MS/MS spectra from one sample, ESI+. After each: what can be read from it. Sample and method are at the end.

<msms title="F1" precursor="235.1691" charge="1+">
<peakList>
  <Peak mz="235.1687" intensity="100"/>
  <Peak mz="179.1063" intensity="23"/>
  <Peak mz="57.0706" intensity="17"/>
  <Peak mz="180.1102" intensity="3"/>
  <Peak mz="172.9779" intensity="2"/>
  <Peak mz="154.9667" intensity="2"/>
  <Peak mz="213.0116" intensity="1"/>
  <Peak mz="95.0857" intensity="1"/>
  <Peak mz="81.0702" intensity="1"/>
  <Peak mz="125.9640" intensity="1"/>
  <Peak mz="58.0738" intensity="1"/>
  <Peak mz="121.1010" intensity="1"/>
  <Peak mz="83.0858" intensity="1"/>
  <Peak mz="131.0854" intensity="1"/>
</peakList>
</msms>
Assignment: Tentatively 3,5-Ditert-butyl-4-hydroxybenzaldehyde, CC(C)(C)c1cc(C=O)cc(C(C)(C)C)c1O or a related isomer (C15H22O2, [M+H]+). Estimated probability 0.56. It comes off at 49.3 min.
Ranked candidates for C15H22O2 [M+H]+: 0.42 3,5-Ditert-butyl-4-hydroxybenzaldehyde, CC(C)(C)c1cc(C=O)cc(C(C)(C)C)c1O; 0.06 3,5-Di-tert-butylsalicylaldehyde, CC(C)(C)c1cc(C=O)c(O)c(C(C)(C)C)c1; 0.52 other
Annotated peaks: 235.1687 = precursor; 179.1063 = C11H15O2+ (C4H8 lost); 95.0857 = C7H11+; 81.0702 = C6H9+; 57.0706 = C4H9+

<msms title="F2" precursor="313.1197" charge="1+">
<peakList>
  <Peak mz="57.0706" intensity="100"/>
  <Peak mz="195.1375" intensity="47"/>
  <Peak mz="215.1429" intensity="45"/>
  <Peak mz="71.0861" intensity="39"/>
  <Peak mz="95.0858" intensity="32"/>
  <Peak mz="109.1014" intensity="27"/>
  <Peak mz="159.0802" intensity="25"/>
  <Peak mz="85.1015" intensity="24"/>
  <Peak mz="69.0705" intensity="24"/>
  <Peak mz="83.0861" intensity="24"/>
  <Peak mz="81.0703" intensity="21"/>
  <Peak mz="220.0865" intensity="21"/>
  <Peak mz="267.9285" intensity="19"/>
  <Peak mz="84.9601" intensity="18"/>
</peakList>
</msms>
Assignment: Precursor loses H3PO4 to 215.1429. Fragments with one fitting formula: 159.0802 C11H11O+, 109.1014 C8H13+, 95.0858 C7H11+, 85.1015 C6H13+, 83.0861 C6H11+, 81.0703 C6H9+. It comes off at 49.3 min.

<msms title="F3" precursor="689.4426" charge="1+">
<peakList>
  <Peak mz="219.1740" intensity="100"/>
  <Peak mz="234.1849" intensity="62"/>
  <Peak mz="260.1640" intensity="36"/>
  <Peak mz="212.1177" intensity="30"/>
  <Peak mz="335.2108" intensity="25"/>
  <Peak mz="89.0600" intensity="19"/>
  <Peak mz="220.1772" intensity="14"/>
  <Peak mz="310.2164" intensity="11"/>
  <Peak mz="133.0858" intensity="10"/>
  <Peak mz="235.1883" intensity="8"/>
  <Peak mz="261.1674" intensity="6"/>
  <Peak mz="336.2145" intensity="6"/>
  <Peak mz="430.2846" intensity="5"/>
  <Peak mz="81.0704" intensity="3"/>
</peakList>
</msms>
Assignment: Fragments with one fitting formula: 133.0858 C6H13O3+, 89.0600 C4H9O2+. Often a marker: 89.0600 (polyethylene glycol unit); isomers are possible. It comes off at 49.3 min.

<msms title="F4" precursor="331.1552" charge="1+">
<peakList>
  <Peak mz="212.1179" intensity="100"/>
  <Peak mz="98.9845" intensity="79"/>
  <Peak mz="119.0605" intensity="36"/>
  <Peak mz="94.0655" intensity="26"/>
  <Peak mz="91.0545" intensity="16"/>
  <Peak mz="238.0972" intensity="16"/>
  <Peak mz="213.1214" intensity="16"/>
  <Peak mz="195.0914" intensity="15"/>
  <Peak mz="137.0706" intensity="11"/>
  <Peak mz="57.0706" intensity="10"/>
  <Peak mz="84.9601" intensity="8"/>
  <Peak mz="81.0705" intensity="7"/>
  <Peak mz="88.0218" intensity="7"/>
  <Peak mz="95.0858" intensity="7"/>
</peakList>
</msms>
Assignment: Tentative composition C20H19N4O+. Likely class: Benzene and substituted derivatives. Estimated probability 0.69. It comes off at 49.3 min.
Ranked candidates for C20H18N4O [M+H]+: 0.34 1-(N,N'-diphenylcarbamimidoyl)-3-phenylurea, O=C(NC(=Nc1ccccc1)Nc1ccccc1)Nc1ccccc1; 0.66 other
Annotated peaks: 238.0972 = C14H12N3O+ (C6H7N lost); 212.1179 = C13H14N3+; 195.0914 = C13H11N2+; 137.0706 = C7H9N2O+; 119.0605 = C7H7N2+; 95.0858 = C7H11+; 94.0655 = C6H8N+; 91.0545 = C7H7+; 81.0705 = C6H9+; 57.0706 = C4H9+

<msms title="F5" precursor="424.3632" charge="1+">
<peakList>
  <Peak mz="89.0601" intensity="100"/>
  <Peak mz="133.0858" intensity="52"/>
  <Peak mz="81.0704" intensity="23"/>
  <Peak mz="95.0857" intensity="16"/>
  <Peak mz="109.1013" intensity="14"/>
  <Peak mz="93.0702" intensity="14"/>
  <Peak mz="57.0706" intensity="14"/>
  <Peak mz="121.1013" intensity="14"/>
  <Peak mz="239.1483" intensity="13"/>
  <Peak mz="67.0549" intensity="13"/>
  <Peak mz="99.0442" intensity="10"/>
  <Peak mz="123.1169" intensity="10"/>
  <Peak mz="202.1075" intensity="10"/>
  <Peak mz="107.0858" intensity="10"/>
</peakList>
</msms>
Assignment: [M+NH4]+ of C22H46O6; probably Laureth-5, CCCCCCCCCCCCOCCOCCOCCOCCOCCO or a near isomer. Estimated probability 0.72. It comes off at 49.3 min.
Ranked candidates for C22H46O6 [M+NH4]+: 0.09 Laureth-5, CCCCCCCCCCCCOCCOCCOCCOCCOCCO; 0.08 CCCCCCCCCCC(C)OCCOCCOCCOCCOCCO; 0.05 CCCCCCCCCC(CC)OCCOCCOCCOCCOCCO; 0.78 other
Annotated peaks: 239.1483 = C10H23O6+; 123.1169 = C9H15+; 121.1013 = C9H13+; 109.1013 = C8H13+; 107.0858 = C8H11+; 99.0442 = C5H7O2+; 95.0857 = C7H11+; 93.0702 = C7H9+; 81.0704 = C6H9+; 67.0549 = C5H7+; 57.0706 = C4H9+

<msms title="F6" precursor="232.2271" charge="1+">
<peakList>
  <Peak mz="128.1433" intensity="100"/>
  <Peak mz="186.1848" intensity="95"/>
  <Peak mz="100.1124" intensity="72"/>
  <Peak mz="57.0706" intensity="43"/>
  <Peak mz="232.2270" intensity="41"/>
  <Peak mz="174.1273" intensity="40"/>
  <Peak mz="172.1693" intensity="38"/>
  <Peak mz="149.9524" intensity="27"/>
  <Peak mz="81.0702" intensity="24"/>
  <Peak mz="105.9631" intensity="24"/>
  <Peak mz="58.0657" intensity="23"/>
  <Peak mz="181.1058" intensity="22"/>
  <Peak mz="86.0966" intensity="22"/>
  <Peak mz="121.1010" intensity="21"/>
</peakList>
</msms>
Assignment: Tentative composition C13H30NO2+. Estimated probability 0.79. It comes off at 49.3 min.
Annotated peaks: 232.2270 = precursor; 186.1848 = C11H24NO+ (C2H6O lost); 172.1693 = C10H22NO+ (C3H8O lost); 128.1433 = C8H18N+; 121.1010 = C9H13+; 100.1124 = C6H14N+; 86.0966 = C5H12N+; 81.0702 = C6H9+; 58.0657 = C3H8N+; 57.0706 = C4H9+

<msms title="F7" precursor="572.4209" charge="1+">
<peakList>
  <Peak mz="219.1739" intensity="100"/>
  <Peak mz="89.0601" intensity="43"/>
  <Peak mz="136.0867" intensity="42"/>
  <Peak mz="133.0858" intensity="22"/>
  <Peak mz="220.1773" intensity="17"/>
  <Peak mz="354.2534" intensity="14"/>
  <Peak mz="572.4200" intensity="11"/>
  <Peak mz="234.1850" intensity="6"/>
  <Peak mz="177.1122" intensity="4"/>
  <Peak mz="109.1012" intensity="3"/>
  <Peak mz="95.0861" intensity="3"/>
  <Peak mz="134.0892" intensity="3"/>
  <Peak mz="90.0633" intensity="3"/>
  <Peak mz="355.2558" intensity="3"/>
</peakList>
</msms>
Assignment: Fragments with one fitting formula: 136.0867 C7H10N3+, 133.0858 C6H13O3+, 89.0601 C4H9O2+. Often a marker: 133.0858 (polyethylene glycol unit), 89.0601 (polyethylene glycol unit); isomers are possible. It comes off at 49.3 min.

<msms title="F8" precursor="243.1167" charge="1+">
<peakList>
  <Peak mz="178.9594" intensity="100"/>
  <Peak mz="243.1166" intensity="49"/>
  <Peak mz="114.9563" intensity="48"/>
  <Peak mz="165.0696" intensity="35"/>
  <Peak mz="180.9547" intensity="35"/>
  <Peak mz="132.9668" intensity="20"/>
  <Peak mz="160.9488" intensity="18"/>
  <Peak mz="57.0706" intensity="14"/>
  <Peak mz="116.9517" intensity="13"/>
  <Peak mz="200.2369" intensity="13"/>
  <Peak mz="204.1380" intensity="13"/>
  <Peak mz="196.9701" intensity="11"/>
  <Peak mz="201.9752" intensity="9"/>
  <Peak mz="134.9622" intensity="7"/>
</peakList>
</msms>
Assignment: Tentative composition C19H15+. The call may need more than this one scan. Some main peaks are unassigned, so the spectrum may be mixed. It comes off at 49.3 min.

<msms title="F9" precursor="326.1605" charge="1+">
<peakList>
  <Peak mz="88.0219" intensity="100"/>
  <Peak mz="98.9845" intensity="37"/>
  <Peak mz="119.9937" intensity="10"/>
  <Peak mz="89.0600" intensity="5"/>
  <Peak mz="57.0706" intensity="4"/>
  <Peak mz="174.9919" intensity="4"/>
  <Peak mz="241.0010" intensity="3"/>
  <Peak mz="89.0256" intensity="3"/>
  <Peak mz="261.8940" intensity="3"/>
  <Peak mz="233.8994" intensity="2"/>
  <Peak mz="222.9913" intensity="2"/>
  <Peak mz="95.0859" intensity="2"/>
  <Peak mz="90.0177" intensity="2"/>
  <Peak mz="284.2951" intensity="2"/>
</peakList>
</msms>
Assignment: Tentatively CN(C)C(=S)Sc1cc(C(C)(C)C)c(O)c(C(C)(C)C)c1 or a related isomer (C17H27NOS2, [M+H]+). Estimated probability 0.51. It comes off at 49.4 min.
Ranked candidates for C17H27NOS2 [M+H]+: 0.35 CN(C)C(=S)Sc1cc(C(C)(C)C)c(O)c(C(C)(C)C)c1; 0.65 other
Annotated peaks: 119.9937 = C3H6NS2+; 88.0219 = C3H6NS+; 57.0706 = C4H9+

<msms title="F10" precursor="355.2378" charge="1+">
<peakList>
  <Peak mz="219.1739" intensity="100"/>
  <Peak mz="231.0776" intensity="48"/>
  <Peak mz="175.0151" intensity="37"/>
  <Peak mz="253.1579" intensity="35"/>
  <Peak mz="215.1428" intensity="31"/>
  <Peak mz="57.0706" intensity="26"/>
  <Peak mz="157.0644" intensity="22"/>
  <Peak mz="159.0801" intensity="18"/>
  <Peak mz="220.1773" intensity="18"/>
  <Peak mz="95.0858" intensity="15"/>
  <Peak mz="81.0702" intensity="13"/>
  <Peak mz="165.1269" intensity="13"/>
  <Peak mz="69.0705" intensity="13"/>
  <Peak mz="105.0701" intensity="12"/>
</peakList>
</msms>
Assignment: Tentative composition C22H31N2O2+. The call may need more than this one scan. Estimated probability 0.70. It comes off at 49.4 min.
Ranked candidates for C22H30N2O2 [M+H]+: 0.20 1-[(3,5-ditert-butyl-4-hydroxyphenyl)methyl]-3-phenylurea, CC(C)(C)c1cc(CNC(=O)Nc2ccccc2)cc(C(C)(C)C)c1O; 0.80 other
Annotated peaks: 219.1739 = C15H23O+; 215.1428 = C15H19O+; 165.1269 = C11H17O+; 159.0801 = C11H11O+; 157.0644 = C11H9O+; 105.0701 = C8H9+; 95.0858 = C7H11+; 81.0702 = C6H9+; 69.0705 = C5H9+; 57.0706 = C4H9+

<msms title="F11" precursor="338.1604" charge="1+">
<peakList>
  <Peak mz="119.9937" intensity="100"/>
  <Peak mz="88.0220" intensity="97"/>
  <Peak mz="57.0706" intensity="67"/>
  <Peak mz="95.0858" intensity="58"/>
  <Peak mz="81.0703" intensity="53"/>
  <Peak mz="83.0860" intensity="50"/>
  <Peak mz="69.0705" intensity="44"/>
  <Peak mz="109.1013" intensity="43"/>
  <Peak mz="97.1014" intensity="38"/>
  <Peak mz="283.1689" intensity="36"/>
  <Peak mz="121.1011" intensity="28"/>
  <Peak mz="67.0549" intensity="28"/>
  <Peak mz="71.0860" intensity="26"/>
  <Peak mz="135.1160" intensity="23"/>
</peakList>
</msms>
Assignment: Fragments with one fitting formula: 121.1011 C9H13+, 109.1013 C8H13+, 97.1014 C7H13+, 95.0858 C7H11+, 83.0860 C6H11+, 81.0703 C6H9+, 71.0860 C5H11+. It comes off at 49.4 min.

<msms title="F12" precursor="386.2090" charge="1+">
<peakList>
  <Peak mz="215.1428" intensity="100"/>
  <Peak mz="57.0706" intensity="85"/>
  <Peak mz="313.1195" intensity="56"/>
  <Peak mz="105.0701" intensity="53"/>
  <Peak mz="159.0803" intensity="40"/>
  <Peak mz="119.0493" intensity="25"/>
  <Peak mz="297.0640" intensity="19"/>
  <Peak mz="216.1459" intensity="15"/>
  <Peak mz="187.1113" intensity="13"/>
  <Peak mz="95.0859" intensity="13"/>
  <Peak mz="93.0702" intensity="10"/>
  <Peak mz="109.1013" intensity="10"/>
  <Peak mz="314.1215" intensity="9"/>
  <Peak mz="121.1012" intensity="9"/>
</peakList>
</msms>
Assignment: Fragments with one fitting formula: 159.0803 C11H11O+, 121.1012 C9H13+, 109.1013 C8H13+, 105.0701 C8H9+, 95.0859 C7H11+, 93.0702 C7H9+. It comes off at 49.5 min.

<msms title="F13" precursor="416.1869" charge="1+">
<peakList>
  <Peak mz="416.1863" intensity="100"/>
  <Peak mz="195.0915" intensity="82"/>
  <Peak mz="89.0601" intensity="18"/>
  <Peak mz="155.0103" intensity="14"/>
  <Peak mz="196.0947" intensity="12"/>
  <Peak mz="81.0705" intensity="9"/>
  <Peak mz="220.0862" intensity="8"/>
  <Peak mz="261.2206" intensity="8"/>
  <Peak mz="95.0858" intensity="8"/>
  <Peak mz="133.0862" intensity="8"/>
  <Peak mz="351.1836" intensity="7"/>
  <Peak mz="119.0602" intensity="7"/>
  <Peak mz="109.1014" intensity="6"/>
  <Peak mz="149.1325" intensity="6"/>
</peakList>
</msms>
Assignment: Fragments with one fitting formula: 149.1325 C11H17+, 133.0862 C6H13O3+, 119.0602 C7H7N2+, 109.1014 C8H13+, 95.0858 C7H11+, 89.0601 C4H9O2+, 81.0705 C6H9+. Often a marker: 89.0601 (polyethylene glycol unit); isomers are possible. It comes off at 49.5 min.

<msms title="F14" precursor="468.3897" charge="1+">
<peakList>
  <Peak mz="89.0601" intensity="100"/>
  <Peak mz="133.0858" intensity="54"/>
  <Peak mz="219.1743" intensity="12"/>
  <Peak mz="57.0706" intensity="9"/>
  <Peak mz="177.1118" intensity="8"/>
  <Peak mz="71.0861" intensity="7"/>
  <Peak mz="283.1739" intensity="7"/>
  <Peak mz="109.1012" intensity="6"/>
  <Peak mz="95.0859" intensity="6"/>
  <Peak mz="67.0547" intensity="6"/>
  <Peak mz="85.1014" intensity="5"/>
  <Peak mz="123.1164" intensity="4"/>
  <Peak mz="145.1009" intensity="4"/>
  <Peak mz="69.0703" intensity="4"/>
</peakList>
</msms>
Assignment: C24H54NO7+; most likely C24H50O7 as [M+NH4]+. No structure assigned. Likely class: Organooxygen compounds. Estimated probability 0.75. It comes off at 49.5 min.
Ranked candidates for C24H50O7 [M+NH4]+: 0.31 Hexaethylene glycol monododecyl ether, CCCCCCCCCCCCOCCOCCOCCOCCOCCOCCO; 0.69 other
Annotated peaks: 219.1743 = C15H23O+; 145.1009 = C11H13+; 123.1164 = C9H15+; 109.1012 = C8H13+; 95.0859 = C7H11+; 85.1014 = C6H13+; 71.0861 = C5H11+; 69.0703 = C5H9+; 67.0547 = C5H7+; 57.0706 = C4H9+

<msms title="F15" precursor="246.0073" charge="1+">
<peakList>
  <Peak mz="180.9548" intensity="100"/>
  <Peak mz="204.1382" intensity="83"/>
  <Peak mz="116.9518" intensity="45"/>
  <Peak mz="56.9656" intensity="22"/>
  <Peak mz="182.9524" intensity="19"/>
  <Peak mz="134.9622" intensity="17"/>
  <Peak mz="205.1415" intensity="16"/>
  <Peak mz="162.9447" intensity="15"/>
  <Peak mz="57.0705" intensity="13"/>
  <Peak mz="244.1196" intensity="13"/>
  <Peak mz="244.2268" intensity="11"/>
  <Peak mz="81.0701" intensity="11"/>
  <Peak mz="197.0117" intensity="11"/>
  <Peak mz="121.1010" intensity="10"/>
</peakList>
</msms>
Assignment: Unknown. It comes off at 49.5 min.

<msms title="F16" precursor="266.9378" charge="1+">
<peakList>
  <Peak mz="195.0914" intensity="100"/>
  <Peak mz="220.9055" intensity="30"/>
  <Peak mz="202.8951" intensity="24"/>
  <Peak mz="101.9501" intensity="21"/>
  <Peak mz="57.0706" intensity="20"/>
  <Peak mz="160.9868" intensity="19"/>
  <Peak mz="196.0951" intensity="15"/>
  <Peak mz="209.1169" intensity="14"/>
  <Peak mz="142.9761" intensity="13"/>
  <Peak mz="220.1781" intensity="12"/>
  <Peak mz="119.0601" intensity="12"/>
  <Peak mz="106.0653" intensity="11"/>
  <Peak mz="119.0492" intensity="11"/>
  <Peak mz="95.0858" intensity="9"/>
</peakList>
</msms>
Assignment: No annotation. It comes off at 49.5 min.

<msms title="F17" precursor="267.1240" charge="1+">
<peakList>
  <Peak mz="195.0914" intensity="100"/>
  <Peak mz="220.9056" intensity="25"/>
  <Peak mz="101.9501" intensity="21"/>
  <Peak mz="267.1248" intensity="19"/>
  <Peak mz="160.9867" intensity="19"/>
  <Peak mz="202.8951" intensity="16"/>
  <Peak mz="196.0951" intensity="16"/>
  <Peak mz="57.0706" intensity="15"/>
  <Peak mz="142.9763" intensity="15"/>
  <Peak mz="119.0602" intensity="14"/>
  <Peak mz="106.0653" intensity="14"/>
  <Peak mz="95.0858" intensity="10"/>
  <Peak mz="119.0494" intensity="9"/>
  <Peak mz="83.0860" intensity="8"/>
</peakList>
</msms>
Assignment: Ranked ion formulas (unconfirmed): C15H15N4O+ 0.51. The first would be C15H14N4O as [M+H]+. If C15H15N4O+: fragments: 195.0914 C13H11N2+, 119.0602 C7H7N2+, 119.0494 C8H7O+, 106.0653 C7H8N+, 95.0858 C7H11+, 57.0706 C4H9+. It comes off at 49.5 min.

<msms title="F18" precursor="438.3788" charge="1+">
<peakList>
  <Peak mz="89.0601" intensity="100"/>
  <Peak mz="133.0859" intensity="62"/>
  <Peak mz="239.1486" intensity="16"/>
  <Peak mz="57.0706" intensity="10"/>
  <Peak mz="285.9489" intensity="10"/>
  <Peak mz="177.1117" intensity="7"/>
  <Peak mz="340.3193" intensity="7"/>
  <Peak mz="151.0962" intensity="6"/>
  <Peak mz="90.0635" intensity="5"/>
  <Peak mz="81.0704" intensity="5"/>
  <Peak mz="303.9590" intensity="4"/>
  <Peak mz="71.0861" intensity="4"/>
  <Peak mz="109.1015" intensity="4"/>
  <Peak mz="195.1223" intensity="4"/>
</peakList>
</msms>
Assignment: C23H52NO6+; most likely C23H48O6 as [M+NH4]+. No structure assigned. Likely class: Organooxygen compounds. Estimated probability 0.85. It comes off at 49.5 min.
Ranked candidates for C23H48O6 [M+NH4]+: 0.10 2-[2-[2-[2-(2-tridecoxyethoxy)ethoxy]ethoxy]ethoxy]ethanol, CCCCCCCCCCCCCOCCOCCOCCOCCOCCO; 0.07 CCCCCCCCCCCC(C)OCCOCCOCCOCCOCCO (in silico); 0.83 other
Annotated peaks: 239.1486 = C10H23O6+; 151.0962 = C6H15O4+; 109.1015 = C8H13+; 81.0704 = C6H9+; 71.0861 = C5H11+; 57.0706 = C4H9+

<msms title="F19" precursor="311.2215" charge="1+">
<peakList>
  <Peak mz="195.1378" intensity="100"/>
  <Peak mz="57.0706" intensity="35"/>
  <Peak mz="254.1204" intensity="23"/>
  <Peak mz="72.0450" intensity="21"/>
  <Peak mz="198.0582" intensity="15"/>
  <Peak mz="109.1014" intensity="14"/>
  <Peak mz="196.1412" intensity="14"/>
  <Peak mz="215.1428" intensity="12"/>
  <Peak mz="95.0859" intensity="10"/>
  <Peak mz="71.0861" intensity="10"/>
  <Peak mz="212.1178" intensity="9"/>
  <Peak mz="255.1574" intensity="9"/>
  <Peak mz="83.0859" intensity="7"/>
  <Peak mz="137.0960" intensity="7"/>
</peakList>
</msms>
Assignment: C18H31O4+; most likely C18H30O4 as [M+H]+. No structure assigned. Estimated probability 0.89. It comes off at 49.5 min.
Annotated peaks: 215.1428 = C15H19O+ (C3H12O3 lost); 195.1378 = C12H19O2+; 137.0960 = C9H13O+; 109.1014 = C8H13+; 95.0859 = C7H11+; 83.0859 = C6H11+; 71.0861 = C5H11+; 57.0706 = C4H9+

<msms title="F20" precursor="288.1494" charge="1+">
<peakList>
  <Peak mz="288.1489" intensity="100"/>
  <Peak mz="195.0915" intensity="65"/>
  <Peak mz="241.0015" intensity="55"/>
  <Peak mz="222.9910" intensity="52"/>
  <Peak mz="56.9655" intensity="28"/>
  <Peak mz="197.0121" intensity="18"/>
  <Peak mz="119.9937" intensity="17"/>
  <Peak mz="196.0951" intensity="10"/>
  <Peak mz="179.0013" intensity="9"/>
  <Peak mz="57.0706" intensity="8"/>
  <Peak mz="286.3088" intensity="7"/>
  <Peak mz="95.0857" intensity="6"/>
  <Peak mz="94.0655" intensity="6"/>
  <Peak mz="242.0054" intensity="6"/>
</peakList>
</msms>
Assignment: C19H18N3+; most likely C19H17N3 as [M+H]+. No structure assigned. Some main peaks are unassigned, so the spectrum may be mixed. It comes off at 49.6 min.

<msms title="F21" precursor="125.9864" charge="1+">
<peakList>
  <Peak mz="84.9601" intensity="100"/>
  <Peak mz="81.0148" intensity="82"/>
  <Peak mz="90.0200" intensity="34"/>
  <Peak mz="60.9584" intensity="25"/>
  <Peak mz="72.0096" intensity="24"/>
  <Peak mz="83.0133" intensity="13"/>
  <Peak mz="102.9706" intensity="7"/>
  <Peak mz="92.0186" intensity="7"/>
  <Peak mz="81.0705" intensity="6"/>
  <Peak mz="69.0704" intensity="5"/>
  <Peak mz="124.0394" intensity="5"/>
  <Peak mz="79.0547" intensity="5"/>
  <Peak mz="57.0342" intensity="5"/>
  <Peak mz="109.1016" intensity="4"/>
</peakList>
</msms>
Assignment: No annotation. It comes off at 49.6 min.

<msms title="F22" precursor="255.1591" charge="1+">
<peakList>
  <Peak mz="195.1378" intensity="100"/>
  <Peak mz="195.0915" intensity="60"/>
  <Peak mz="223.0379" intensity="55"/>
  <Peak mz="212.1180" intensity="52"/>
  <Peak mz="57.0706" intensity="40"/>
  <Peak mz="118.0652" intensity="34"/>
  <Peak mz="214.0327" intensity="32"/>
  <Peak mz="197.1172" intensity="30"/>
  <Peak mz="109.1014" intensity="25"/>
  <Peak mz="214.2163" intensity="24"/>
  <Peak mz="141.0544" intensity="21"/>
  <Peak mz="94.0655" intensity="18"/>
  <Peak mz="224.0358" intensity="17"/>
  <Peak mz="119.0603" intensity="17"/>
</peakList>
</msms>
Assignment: Tentative composition C14H23O4+. Some main peaks are unassigned, so the spectrum may be mixed. It comes off at 49.6 min.

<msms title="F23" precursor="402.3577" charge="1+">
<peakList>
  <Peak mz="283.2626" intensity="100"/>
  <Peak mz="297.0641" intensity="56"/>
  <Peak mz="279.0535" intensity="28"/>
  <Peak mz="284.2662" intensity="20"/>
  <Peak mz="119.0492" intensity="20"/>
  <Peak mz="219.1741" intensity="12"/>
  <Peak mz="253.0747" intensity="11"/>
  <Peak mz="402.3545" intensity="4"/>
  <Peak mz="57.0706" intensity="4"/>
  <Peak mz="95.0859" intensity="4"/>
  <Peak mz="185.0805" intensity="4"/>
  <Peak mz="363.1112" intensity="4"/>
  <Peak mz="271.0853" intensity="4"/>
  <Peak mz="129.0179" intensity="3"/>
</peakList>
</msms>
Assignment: Tentative composition C23H48NO4+. Estimated probability 0.61. It comes off at 49.6 min.
Annotated peaks: 402.3545 = precursor; 283.2626 = C18H35O2+; 219.1741 = C15H23O+; 119.0492 = C8H7O+; 57.0706 = C4H9+

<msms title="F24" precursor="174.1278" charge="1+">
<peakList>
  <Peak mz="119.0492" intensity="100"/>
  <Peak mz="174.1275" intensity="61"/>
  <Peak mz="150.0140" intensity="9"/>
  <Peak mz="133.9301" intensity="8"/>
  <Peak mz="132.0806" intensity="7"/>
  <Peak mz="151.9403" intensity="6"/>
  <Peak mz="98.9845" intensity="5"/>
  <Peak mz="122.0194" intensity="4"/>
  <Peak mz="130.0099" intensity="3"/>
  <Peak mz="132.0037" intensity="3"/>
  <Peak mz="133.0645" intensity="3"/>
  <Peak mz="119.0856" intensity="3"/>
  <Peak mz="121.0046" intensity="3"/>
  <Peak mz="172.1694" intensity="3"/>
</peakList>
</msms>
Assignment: Tentative composition C12H16N+. Some main peaks are unassigned, so the spectrum may be mixed. It comes off at 49.6 min.

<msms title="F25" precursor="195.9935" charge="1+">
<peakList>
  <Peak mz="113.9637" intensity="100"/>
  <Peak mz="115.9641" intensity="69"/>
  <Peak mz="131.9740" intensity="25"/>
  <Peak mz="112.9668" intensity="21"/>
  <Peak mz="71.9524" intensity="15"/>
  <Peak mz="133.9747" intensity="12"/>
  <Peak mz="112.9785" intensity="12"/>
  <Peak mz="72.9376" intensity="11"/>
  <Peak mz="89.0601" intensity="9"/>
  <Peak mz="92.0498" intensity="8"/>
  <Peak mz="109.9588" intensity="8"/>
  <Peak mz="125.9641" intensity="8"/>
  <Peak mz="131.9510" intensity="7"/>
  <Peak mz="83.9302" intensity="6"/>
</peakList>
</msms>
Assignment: Likely inorganic or metal-containing ion. Estimated probability 0.80. It comes off at 49.6 min.

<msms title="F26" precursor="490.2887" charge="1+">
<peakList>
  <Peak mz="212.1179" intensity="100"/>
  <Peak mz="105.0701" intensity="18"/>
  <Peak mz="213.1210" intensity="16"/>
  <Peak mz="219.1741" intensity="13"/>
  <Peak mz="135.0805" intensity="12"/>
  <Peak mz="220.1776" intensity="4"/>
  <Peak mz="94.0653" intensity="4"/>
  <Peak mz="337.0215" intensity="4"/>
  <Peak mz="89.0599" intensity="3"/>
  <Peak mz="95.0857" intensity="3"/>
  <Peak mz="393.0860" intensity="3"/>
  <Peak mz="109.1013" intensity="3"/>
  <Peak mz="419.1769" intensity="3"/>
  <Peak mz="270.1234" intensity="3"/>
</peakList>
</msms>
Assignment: Ranked ion formulas (unconfirmed): C24H41N3NaO6+ 0.15. Fragments with one fitting formula: 135.0805 C9H11O+, 105.0701 C8H9+. It comes off at 49.6 min.

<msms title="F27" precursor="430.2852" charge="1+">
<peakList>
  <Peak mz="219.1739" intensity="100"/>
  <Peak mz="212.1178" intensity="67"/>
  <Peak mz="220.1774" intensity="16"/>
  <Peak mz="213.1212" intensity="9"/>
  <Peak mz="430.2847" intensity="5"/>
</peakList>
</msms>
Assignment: Tentative composition C28H36N3O+. Estimated probability 0.63. It comes off at 49.6 min.
Ranked candidates for C28H35N3O [M+H]+: 0.13 CC(C)(C)c1cc(CNC(=Nc2ccccc2)Nc2ccccc2)cc(C(C)(C)C)c1O (in silico); 0.87 other
Annotated peaks: 430.2847 = precursor; 219.1739 = C15H23O+; 212.1178 = C13H14N3+

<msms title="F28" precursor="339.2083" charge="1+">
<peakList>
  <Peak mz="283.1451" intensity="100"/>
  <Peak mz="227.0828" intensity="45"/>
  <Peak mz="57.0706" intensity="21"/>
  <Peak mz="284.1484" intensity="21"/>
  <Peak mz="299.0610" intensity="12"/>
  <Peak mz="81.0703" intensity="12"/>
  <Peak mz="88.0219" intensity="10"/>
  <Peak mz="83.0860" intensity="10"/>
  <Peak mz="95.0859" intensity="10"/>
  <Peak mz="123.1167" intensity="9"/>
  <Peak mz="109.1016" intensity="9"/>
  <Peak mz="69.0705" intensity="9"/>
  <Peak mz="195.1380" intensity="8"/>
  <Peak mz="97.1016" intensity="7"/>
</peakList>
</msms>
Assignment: Precursor loses C4H8 to 283.1451. Fragments with one fitting formula: 123.1167 C9H15+, 109.1016 C8H13+, 97.1016 C7H13+, 95.0859 C7H11+, 83.0860 C6H11+, 81.0703 C6H9+. It comes off at 49.6 min.

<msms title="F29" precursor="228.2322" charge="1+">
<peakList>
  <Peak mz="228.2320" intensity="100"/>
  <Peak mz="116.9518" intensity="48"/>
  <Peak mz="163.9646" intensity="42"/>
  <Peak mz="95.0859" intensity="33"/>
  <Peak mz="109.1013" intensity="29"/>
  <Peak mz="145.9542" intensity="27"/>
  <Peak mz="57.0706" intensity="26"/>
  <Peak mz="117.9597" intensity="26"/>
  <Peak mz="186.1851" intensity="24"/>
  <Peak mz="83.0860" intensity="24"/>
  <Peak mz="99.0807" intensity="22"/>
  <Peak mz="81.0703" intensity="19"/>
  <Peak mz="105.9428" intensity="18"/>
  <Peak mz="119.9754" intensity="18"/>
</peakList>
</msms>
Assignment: Tentative composition C14H30NO+. The call may need more than this one scan. It comes off at 49.7 min.

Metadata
Organism: Nelumbo nucifera
Acquired on: Q Exactive
Study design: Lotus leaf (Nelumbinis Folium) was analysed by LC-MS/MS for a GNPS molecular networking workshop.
Method: Q Exactive
Material: leaf
Dataset: Workshop molecular network
